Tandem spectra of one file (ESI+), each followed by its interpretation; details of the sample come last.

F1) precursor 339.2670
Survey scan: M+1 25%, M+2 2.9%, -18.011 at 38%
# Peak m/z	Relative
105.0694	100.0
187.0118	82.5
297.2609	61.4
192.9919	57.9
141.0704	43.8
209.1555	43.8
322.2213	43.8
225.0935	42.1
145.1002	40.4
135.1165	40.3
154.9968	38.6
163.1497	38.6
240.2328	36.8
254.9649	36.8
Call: Composition C24H35O+; not identified further. Possibly formed in the source. Much of the strong signal is not assigned to this ion. RT 7.2 min. CE 15.

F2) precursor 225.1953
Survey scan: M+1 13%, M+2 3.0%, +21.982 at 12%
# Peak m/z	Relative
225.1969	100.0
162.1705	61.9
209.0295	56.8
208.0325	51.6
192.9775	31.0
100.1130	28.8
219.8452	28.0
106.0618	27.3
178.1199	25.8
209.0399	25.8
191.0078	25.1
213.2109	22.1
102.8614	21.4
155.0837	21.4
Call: By mass alone: 100.1130 C6H14N+. RT 7.3 min. CE 15.

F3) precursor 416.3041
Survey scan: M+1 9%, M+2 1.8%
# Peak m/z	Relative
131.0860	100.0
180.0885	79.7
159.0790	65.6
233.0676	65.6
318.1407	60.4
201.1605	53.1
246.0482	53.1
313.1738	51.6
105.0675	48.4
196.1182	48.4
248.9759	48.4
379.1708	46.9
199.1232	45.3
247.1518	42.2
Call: By mass alone: 131.0860 C10H11+. RT 7.2 min. CE 15.

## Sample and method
Mass spectrometer: Waters SYNAPT G2-S
